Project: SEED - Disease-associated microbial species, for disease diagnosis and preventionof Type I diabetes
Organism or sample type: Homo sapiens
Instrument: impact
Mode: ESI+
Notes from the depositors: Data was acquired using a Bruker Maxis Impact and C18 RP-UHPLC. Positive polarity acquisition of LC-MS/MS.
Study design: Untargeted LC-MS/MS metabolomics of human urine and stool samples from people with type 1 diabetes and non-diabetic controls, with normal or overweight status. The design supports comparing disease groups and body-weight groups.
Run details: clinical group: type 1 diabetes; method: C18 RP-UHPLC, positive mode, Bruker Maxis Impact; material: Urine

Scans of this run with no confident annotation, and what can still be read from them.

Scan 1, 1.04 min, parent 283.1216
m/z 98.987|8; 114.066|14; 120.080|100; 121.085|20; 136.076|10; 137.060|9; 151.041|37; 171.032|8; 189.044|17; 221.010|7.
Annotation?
Fragments with one fitting formula: 137.060 C8H9O2+, 136.076 C8H10NO+, 120.080 C8H10N+, 114.066 C4H8N3O+.

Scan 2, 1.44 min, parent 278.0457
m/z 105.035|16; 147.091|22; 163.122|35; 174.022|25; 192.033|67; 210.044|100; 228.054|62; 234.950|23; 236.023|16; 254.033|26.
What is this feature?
No annotation.

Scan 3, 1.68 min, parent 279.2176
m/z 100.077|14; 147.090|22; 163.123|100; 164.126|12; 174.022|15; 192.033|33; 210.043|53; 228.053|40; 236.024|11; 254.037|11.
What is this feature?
Fragments with one fitting formula: 163.123 C10H15N2+, 100.077 C5H10NO+.

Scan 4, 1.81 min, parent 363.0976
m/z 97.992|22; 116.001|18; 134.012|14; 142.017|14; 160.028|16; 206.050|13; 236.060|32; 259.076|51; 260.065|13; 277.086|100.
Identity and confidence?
No annotation.

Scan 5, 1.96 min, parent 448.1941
m/z 259.119|100; 260.120|19; 284.116|14; 287.101|52 = C13H13N5O3+•; 301.144|14; 302.126|32 = C14H16N5O3+; 307.089|15; 385.067|18; 406.174|23 = C18H24N5O6+ loss of CH2N2; 448.195|45 = C19H26N7O6+ (precursor).
Best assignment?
[M+H]+ of C19H25N7O6; best candidate, uncertain: NC1=NC2NCC(CNc3ccc(C(=O)NC(CCC(=O)O)C(=O)O)cc3)NC2C(=O)N1. A better scan would help confirm this. Estimated probability 0.54.
Ranked candidates for C19H25N7O6 [M+H]+: NC1=NC2NCC(CNc3ccc(C(=O)NC(CCC(=O)O)C(=O)O)cc3)NC2C(=O)N1 0.54; other 0.46

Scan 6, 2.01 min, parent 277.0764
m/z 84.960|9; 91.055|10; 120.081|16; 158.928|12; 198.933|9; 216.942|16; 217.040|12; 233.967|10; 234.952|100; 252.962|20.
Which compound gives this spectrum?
Fragments with one fitting formula: 120.081 C8H10N+, 91.055 C7H7+.

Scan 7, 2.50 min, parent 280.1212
m/z 92.049|35 = C6H6N+; 95.086|31 = C7H11+; 107.049|76 = C7H7O+; 108.045|47 = C6H6NO+; 120.012|93 = C3H6NO2S+; 124.087|100; 156.011|37; 170.044|77; 204.044|58; 216.104|34 = C10H18NO2S+ loss of CH2O2 + H2O.
What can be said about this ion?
Best ion formula, uncertain: C11H22NO5S+. Estimated probability 0.69.
Ranked candidates for C11H21NO5S [M+H]+: CCCCCC(O)C(SCC(N)C(=O)O)C(=O)O (in silico) 0.15; other 0.85

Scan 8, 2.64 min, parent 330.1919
m/z 85.029|78 = C4H5O2+; 95.086|22 = C7H11+; 105.034|21 = C7H5O+; 123.080|70 = C8H11O+; 123.117|26 = C9H15+; 149.060|100 = C9H9O2+; 151.076|66 = C9H11O2+; 154.087|56 = C8H12NO2+; 253.145|22; 330.192|48 = C16H28NO6+ (precursor).
What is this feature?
Ion formula C16H28NO6+; adduct and structure open. Estimated probability 0.91.

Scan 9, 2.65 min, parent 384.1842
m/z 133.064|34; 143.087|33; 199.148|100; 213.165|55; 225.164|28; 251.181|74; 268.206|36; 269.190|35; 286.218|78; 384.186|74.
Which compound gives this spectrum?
Not annotated.

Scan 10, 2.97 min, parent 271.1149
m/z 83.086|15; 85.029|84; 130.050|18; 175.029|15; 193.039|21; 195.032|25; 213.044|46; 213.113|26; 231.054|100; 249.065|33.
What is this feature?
Best ion formula, uncertain: C11H20NaO6+. The call may need more than this one scan. Much of the strong signal is not assigned to this ion.

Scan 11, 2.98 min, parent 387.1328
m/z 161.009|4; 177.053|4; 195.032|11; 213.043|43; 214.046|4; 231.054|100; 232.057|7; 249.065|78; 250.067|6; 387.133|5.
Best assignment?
Tentative formulas, best first: C15H23N4O6S+ (92% of fragment height).

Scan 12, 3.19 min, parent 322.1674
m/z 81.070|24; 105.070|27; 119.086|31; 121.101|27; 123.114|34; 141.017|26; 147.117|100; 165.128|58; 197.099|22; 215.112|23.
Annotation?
Fragments with one fitting formula: 165.128 C11H17O+, 147.117 C11H15+, 121.101 C9H13+, 119.086 C9H11+, 105.070 C8H9+, 81.070 C6H9+.

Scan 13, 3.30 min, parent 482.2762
m/z 201.163|42 = C15H21+; 203.069|37 = C12H11O3+; 215.180|18 = C16H23+; 253.196|30 = C19H25+; 270.221|16 = C19H28N+; 271.206|51 = C19H27O+; 288.232|42 = C19H30NO+; 306.243|65 = C19H32NO2+; 307.245|18; 482.277|100 = C25H40NO8+ (precursor).
Annotation?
Ion C25H40NO8+, likely [M+H]+ of C25H39NO8; structure open. Likely class: Steroids and steroid derivatives. Estimated probability 0.89.

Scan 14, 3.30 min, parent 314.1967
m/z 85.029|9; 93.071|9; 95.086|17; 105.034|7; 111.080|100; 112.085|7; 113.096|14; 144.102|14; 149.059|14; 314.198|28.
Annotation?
Tentative formulas, best first: C16H28NO5+ (77% of fragment height). Assuming C16H28NO5+: fragments: 144.102 C7H14NO2+, 113.096 C7H13O+, 111.080 C7H11O+, 105.034 C7H5O+, 95.086 C7H11+, 93.071 C7H9+, 85.029 C4H5O2+.

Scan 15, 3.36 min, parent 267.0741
m/z 115.054|10 = C9H7+; 119.087|8; 131.086|9 = C10H11+; 142.065|9 = C10H8N+; 144.992|12; 163.002|13; 170.060|100 = C11H8NO+ loss of C2H4NNaO2; 171.064|11; 187.111|9; 225.044|12.
Annotation?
Ion C13H12N2NaO3+, likely [M+Na]+ of C13H12N2O3; structure open. Likely class: Carboxylic acids and derivatives. Estimated probability 0.84.
Ranked candidates for C13H12N2O3 [M+Na]+: Indolyl-3-acryloylglycine, O=C(O)CNC(=O)C=Cc1c[nH]c2ccccc12 0.49; 2-[3-(1H-indol-2-yl)prop-2-enoylamino]acetic acid, O=C(O)CNC(=O)C=Cc1cc2ccccc2[nH]1 0.18; other 0.33

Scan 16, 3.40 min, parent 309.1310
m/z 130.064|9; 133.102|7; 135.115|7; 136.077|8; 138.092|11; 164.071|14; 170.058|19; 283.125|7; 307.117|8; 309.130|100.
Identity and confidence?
Fragments with one fitting formula: 138.092 C8H12NO+.

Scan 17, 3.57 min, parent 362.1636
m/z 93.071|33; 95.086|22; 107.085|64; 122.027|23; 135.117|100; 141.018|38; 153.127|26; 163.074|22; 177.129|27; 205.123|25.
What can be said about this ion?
Fragments with one fitting formula: 135.117 C10H15+, 107.085 C8H11+, 95.086 C7H11+.

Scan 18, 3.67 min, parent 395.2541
m/z 100.076|100 = C5H10NO+; 147.117|11 = C11H15+; 165.127|15 = C11H17O+; 169.133|65 = C9H17N2O+; 170.137|7; 278.176|7 = C16H24NO3+; 377.243|57 = C21H33N2O4+ loss of H2O; 378.249|10; 393.225|8; 395.251|12 = C21H35N2O5+ (precursor).
Which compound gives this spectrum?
Best ion formula, uncertain: C21H35N2O5+. Estimated probability 0.73.

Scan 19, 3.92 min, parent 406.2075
m/z 133.102|42 = C10H13+; 135.117|64 = C10H15+; 137.132|90 = C10H17+; 149.132|100 = C11H17+; 161.133|40 = C12H17+; 177.127|50 = C12H17O+; 179.143|73 = C12H19O+; 195.138|72 = C12H19O2+; 197.153|57 = C12H21O2+; 229.086|32.
What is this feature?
Ion C18H32NO9+, likely [M+NH4]+ of C18H28O9; structure open. A better scan would help confirm this. Estimated probability 0.76.

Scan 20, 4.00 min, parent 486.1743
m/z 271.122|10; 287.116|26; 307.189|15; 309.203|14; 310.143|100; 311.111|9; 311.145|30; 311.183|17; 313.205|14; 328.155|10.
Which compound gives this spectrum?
Neutral losses: C6H8O6 to 310.143.

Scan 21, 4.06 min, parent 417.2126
m/z 107.085|23 = C8H11+; 121.065|24 = C8H9O+; 121.100|23; 141.017|21; 149.024|100 = C8H5O3+; 161.133|22 = C12H17+; 205.157|32; 221.152|33; 223.168|30 = C14H23O2+; 239.164|42 = C14H23O3+.
What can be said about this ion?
Best ion formula, uncertain: C20H33O9+. Estimated probability 0.55.

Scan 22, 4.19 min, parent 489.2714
m/z 121.102|34 = C9H13+; 131.087|30; 135.117|26 = C10H15+; 149.097|50 = C10H13O+; 167.107|41 = C10H15O2+; 259.205|32 = C18H27O+; 271.123|28; 277.217|100 = C18H29O2+; 278.219|27; 289.133|37.
Identity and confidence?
Ion C24H41O10+, likely [M+H]+ of C24H40O10; structure open. Likely class: Fatty Acyls. Estimated probability 0.73.

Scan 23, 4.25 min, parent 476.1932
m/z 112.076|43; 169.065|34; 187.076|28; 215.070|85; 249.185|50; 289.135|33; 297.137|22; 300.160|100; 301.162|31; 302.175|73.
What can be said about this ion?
Neutral losses: C6H8O6 to 300.160.

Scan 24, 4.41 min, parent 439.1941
m/z 147.118|7 = C11H15+; 189.164|5 = C14H21+; 207.138|6 = C13H19O2+; 207.174|7 = C14H23O+; 217.033|5 = C8H9O7+; 261.147|100 = C14H22NaO3+; 261.183|13; 262.151|17; 263.162|22 = C14H24NaO3+; 437.248|8.
What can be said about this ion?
Best ion formula, uncertain: C20H32NaO9+. This ion alone may not settle the call. Estimated probability 0.54.

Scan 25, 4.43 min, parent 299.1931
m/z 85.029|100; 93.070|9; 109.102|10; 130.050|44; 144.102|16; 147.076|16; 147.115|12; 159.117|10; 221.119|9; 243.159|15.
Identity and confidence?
Fragments with one fitting formula: 147.076 C5H11N2O3+, 93.070 C7H9+.

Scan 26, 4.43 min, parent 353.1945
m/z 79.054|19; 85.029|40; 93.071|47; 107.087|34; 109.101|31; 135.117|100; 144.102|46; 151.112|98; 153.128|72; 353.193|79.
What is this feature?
Fragments with one fitting formula: 153.128 C10H17O+, 151.112 C10H15O+, 135.117 C10H15+, 109.101 C8H13+, 93.071 C7H9+, 85.029 C4H5O2+, 79.054 C6H7+.

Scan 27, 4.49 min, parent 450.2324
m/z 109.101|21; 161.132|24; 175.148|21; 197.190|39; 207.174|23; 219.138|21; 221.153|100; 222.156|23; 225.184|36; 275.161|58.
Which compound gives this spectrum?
Fragments with one fitting formula: 161.132 C12H17+, 109.101 C8H13+.

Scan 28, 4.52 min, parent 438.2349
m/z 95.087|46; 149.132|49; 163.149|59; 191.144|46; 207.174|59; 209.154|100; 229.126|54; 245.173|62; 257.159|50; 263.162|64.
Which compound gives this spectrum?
Fragments with one fitting formula: 163.149 C12H19+, 149.132 C11H17+.

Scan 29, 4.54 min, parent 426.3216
m/z 145.103|12; 159.118|10; 245.154|10; 335.238|9; 337.254|11 = C24H33O+ loss of H11NO4; 353.246|15; 355.264|100 = C24H35O2+ loss of H9NO3; 356.269|26; 371.259|12; 373.270|12.
What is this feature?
Tentatively cholic acid, CC(CCC(=O)O)C1CCC2C3C(O)CC4CC(O)CCC4(C)C3CC(O)C12C or a related isomer (C24H40O5, [M+NH4]+). Likely class: Steroids and steroid derivatives. Estimated probability 0.68.
Ranked candidates for C24H40O5 [M+NH4]+: Muricholic acid, CC(CCC(=O)O)C1CCC2C3C(O)C(O)C4CC(O)CCC4(C)C3CCC12C 0.26; cholic acid, CC(CCC(=O)O)C1CCC2C3C(O)CC4CC(O)CCC4(C)C3CC(O)C12C 0.17; CC(CCC(=O)O)C1CC(O)C2C3CCC4CC(O)CCC4(C)C3C(O)CC12C 0.09; 1,3,12-Trihydroxycholan-24-oic acid, CC(CCC(=O)O)C1CCC2C3CCC4CC(O)CC(O)C4(C)C3CC(O)C12C 0.06; avicholic acid, CC(CCC(=O)O)C1C(O)CC2C3C(O)CC4CC(O)CCC4(C)C3CCC21C 0.05; other 0.37

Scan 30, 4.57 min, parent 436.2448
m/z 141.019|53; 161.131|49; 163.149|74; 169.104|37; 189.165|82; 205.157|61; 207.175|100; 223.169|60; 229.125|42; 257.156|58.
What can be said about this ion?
Fragments with one fitting formula: 163.149 C12H19+, 141.019 C6H5O4+.

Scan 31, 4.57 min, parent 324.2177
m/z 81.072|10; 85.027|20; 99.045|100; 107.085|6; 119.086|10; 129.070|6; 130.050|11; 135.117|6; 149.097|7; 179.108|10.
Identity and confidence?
Best ion formula, uncertain: C18H30NO4+. The call may need more than this one scan.

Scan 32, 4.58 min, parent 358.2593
m/z 81.071|40; 85.029|11 = C4H5O2+; 95.086|84 = C7H11+; 137.133|100 = C10H17+; 138.136|10; 144.102|21 = C7H14NO2+; 153.128|76 = C10H17O+; 155.143|54 = C10H19O+; 356.244|13; 358.259|88 = C19H36NO5+ (precursor).
Identity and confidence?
Ion C19H36NO5+, likely [M+H]+ of C19H35NO5; structure open. Estimated probability 0.76.

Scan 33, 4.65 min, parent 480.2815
m/z 81.070|24 = C6H9+; 121.101|31 = C9H13+; 123.117|21 = C9H15+; 135.117|33 = C10H15+; 141.018|38 = C6H5O4+; 189.164|27 = C14H21+; 205.194|45 = C15H25+; 207.174|28 = C14H23O+; 233.190|50 = C16H25O+; 251.201|100 = C16H27O2+.
Best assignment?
Ion C22H42NO10+, likely [M+NH4]+ of C22H38O10; structure open. Estimated probability 0.74.

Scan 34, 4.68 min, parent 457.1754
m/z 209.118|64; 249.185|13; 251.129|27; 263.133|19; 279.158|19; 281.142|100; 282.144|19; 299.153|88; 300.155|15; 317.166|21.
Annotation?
Neutral losses: C6H8O6 to 281.142.
